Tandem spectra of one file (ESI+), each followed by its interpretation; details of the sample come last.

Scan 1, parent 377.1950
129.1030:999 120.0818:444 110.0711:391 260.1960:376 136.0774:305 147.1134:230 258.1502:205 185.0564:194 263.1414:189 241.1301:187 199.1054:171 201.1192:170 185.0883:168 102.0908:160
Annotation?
Fragments with one fitting formula: 110.0711 C5H8N3+, 102.0908 C5H12NO+. Retention time: 177 s.

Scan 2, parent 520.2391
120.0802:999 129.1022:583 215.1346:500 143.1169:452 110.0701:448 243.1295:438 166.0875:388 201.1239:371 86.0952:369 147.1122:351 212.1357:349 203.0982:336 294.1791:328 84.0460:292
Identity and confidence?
Fragments with one fitting formula: 147.1122 C6H15N2O2+, 129.1022 C6H13N2O+, 120.0802 C8H10N+. Retention time: 180 s.

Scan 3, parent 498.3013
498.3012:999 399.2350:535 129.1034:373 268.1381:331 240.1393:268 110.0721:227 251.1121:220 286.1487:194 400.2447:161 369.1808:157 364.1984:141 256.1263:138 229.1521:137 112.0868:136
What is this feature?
Ion C22H40N7O6+, likely [M+H]+ of C22H39N7O6; structure open. This scan alone may not settle the call. Retention time: 34 s.
Structure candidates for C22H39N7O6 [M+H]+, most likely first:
  CC(C)CC(NC(=O)C(CCCNC(=N)N)NC(=O)C1CCC(=O)N1)C(=O)NC(C(=O)O)C(C)C (in silico), p=0.10
  CCC(C)C(NC(=O)C(CCCNC(=N)N)NC(=O)C1CCC(=O)N1)C(=O)NC(C(=O)O)C(C)C (in silico), p=0.04
  none of these, p=0.86
Peak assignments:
  112.0868 C5H10N3+
  251.1121 C9H13N7O2+•
  256.1263 C9H16N6O3+•
  400.2447 C20H30N7O2+
  498.3012 C22H40N7O6+ (precursor)

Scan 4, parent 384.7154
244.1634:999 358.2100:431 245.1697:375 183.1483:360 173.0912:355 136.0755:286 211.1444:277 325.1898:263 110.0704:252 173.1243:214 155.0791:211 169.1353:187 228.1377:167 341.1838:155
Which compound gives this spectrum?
Fragments with one fitting formula: 173.0912 C7H13N2O3+, 136.0755 C8H10NO+, 110.0704 C5H8N3+. Retention time: 170 s.

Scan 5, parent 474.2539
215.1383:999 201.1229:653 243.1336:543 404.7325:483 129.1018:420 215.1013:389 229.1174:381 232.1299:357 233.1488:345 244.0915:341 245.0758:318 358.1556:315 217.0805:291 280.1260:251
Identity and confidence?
Ion C20H36N5O8+, likely [M+H]+ of C20H35N5O8; structure open. Retention time: 178 s.
Peak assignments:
  129.1018 C6H13N2O+
  201.1229 C9H17N2O3+
  215.1013 C9H15N2O4+
  215.1383 C10H19N2O3+
  217.0805 C8H13N2O5+
  229.1174 C10H17N2O4+
  233.1488 C10H21N2O4+
  243.1336 C11H19N2O4+
  244.0915 C9H14N3O5+
  245.0758 C9H13N2O6+

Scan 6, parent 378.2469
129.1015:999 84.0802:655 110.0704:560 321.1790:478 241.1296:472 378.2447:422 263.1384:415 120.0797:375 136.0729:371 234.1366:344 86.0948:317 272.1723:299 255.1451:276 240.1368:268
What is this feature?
Fragments with one fitting formula: 129.1015 C6H13N2O+, 110.0704 C5H8N3+, 84.0802 C5H10N+. Retention time: 175 s.

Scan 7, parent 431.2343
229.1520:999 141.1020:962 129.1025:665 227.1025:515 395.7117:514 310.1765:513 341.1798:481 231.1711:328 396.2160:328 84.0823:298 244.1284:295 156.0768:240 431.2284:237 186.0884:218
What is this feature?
Fragments with one fitting formula: 141.1020 C7H13N2O+. Retention time: 169 s.

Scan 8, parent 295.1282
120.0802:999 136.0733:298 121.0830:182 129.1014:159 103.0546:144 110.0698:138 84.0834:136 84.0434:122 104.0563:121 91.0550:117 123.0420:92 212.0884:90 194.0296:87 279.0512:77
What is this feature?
Ion C14H19N2O5+, likely [M+H]+ of C14H18N2O5; structure open. Retention time: 170 s.
Peak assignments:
  84.0434 C4H6NO+
  91.0550 C7H7+
  103.0546 C8H7+
  120.0802 C8H10N+
  129.1014 C6H13N2O+

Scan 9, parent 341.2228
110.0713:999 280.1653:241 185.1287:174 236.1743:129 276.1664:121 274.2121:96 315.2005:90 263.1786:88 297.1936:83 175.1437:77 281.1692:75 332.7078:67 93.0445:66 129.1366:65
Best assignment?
Fragments with one fitting formula: 110.0713 C5H8N3+, 93.0445 C5H5N2+. Retention time: 169 s.

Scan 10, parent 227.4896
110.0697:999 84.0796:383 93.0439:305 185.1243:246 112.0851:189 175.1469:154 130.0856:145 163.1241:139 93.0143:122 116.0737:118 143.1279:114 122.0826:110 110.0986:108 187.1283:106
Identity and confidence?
Unassigned. Retention time: 174 s.

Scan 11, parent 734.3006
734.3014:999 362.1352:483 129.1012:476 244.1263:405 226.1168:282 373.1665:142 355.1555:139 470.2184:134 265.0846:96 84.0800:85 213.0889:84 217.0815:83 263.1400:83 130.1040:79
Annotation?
Tentative composition C29H48N7O13S+. Retention time: 177 s.
Structure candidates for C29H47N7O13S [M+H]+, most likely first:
  CSCCC(NC(=O)C(CC(=O)O)NC(=O)C(CCC(=O)O)NC(=O)C(CCCCN)NC(=O)C(N)CC(=O)O)C(=O)N1CCCC1C(=O)O (in silico), p=0.11
  none of these, p=0.89
Peak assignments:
  84.0800 C5H10N+
  129.1012 C6H13N2O+
  217.0815 C8H13N2O5+
  226.1168 C8H14N6O2+•
  244.1263 C8H16N6O3+•
  362.1352 C18H16N7O2+
  734.3014 C29H48N7O13S+ (precursor)

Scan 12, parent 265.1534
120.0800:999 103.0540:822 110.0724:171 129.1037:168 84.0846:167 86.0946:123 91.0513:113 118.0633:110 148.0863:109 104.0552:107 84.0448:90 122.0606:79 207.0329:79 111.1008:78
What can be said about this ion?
Ion C14H21N2O3+, likely [M+H]+ of C14H20N2O3; structure open. Retention time: 179 s.
Peak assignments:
  84.0448 C4H6NO+
  103.0540 C8H7+
  120.0800 C8H10N+
  122.0606 C7H8NO+

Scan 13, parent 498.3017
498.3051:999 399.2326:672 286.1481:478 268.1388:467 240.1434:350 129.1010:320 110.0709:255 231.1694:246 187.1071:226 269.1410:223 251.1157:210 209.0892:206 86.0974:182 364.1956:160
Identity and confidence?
Fragments with one fitting formula: 110.0709 C5H8N3+. Retention time: 179 s.

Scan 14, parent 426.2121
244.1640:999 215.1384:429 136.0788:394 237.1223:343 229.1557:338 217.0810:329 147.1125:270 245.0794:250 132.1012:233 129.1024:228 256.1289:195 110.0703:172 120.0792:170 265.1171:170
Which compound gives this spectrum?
Tentative composition C22H28N5O4+. Retention time: 180 s.
Peak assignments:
  110.0703 C5H8N3+
  129.1024 C6H13N2O+
  132.1012 C6H14NO2+
  147.1125 C6H15N2O2+
  215.1384 C10H19N2O3+
  237.1223 C12H17N2O3+
  244.1640 C11H22N3O3+
  245.0794 C14H13O4+
  256.1289 C11H18N3O4+
  265.1171 C13H17N2O4+

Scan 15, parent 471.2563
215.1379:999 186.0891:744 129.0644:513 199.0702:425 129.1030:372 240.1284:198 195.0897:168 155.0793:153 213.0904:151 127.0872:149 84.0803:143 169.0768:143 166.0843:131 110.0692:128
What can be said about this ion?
Ion C20H35N6O7+, likely [M+H]+ of C20H34N6O7; structure open. This scan alone may not settle the call. Retention time: 171 s.
Peak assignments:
  84.0803 C5H10N+
  155.0793 C5H9N5O+•
  166.0843 C7H10N4O+•
  199.0702 C8H11N2O4+
  213.0904 C14H13O2+
  215.1379 C10H19N2O3+

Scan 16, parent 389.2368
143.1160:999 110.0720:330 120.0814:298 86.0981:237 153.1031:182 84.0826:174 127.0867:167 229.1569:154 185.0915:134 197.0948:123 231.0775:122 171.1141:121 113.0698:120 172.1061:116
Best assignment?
Fragments with one fitting formula: 127.0867 C6H11N2O+. Retention time: 177 s.

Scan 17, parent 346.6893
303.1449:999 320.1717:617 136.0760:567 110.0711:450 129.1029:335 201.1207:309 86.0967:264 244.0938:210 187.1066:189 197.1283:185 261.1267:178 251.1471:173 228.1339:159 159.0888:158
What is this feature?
Fragments with one fitting formula: 110.0711 C5H8N3+, 86.0967 C5H12N+. Retention time: 178 s.

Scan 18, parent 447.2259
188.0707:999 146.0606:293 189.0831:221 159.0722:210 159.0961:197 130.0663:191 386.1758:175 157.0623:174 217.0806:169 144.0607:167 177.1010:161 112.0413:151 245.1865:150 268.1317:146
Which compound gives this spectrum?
No annotation. Retention time: 166 s.

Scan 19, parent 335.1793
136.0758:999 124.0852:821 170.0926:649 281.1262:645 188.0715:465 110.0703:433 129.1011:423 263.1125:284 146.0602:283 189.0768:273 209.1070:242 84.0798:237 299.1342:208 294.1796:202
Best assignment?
Fragments with one fitting formula: 136.0758 C8H10NO+. Retention time: 177 s.

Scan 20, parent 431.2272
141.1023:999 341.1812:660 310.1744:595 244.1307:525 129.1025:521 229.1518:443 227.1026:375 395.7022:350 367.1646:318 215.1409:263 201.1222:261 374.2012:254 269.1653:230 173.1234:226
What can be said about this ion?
Fragments with one fitting formula: 141.1023 C7H13N2O+. Formula candidates: C19H33N6NaO2P+ (73% of fragment height). Retention time: 170 s.

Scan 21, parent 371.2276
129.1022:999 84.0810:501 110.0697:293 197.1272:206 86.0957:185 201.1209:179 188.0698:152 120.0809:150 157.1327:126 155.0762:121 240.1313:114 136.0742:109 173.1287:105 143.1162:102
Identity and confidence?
Tentative composition C17H31N4O5+. This spectrum alone may not be enough to confirm it. Retention time: 32 s.
Peak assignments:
  84.0810 C5H10N+
  86.0957 C5H12N+
  120.0809 C8H10N+
  129.1022 C6H13N2O+
  136.0742 C6H8N4+•
  157.1327 C8H17N2O+
  173.1287 C8H17N2O2+
  188.0698 C11H10NO2+
  197.1272 C10H17N2O2+

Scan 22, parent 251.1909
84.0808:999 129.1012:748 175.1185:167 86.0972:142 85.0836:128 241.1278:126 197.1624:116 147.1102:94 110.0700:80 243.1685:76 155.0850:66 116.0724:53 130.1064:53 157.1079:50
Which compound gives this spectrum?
No confident match or formula. Retention time: 175 s.

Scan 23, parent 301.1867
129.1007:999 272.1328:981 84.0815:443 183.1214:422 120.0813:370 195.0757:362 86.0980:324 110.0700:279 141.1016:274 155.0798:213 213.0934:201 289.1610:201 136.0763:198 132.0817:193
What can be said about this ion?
Fragments with one fitting formula: 141.1016 C7H13N2O+. Retention time: 171 s.

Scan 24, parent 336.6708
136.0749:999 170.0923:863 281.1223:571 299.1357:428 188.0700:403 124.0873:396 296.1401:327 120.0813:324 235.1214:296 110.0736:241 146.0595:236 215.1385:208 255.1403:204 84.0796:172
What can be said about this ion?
Fragments with one fitting formula: 136.0749 C8H10NO+. Retention time: 176 s.

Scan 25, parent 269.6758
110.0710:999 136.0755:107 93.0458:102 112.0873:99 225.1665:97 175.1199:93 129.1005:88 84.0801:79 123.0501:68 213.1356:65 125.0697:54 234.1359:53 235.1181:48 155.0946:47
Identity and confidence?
Unassigned. Retention time: 179 s.

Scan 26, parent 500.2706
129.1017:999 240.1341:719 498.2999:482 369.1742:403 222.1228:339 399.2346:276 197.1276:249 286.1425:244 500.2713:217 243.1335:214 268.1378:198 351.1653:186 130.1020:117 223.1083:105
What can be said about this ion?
Tentative composition C22H38N5O8+. Retention time: 176 s.
Peak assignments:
  129.1017 C6H13N2O+
  197.1276 C10H17N2O2+
  222.1228 C11H16N3O2+
  240.1341 C11H18N3O3+
  243.1335 C11H19N2O4+
  268.1378 C10H22NO7+
  351.1653 C16H23N4O5+
  399.2346 C19H33N3O6+•
  500.2713 C22H38N5O8+ (precursor)

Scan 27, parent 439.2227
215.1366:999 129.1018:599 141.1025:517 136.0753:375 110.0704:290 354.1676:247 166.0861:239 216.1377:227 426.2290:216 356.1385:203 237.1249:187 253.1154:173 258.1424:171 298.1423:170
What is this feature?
Fragments with one fitting formula: 166.0861 C9H12NO2+, 136.0753 C8H10NO+, 129.1018 C6H13N2O+, 110.0704 C5H8N3+. Retention time: 177 s.

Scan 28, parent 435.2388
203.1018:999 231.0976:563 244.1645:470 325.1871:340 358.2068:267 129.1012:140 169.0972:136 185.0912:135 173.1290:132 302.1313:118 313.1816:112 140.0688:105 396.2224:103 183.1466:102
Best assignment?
Probably not a sample metabolite as such: magnesium adduct ion, MgC15H38N3O8Na+. Retention time: 174 s.

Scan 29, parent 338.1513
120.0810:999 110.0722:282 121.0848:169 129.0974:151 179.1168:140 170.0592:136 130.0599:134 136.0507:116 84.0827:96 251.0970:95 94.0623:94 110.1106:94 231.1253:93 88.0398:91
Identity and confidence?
Ion C16H21FN3O4+, likely [M+H]+ of C16H20FN3O4; structure open. This scan alone may not settle the call. Retention time: 163 s.
Peak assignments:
  88.0398 C3H6NO2+
  130.0599 C4H8N3O2+
  170.0592 C11H8NO+
  179.1168 C10H15N2O+

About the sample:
Source: Homo sapiens
MS platform: maXis
Preparation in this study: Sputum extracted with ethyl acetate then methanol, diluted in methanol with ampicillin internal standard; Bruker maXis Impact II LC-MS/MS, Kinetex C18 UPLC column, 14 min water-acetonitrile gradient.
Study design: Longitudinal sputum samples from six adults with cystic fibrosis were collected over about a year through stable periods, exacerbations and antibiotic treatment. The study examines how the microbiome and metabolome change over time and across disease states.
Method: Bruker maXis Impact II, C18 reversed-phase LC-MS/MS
Extract: ethyl acetate and methanol
Material: sputum
Clinical group: cystic fibrosis
Study: Longitudinal CF Sputum Samples
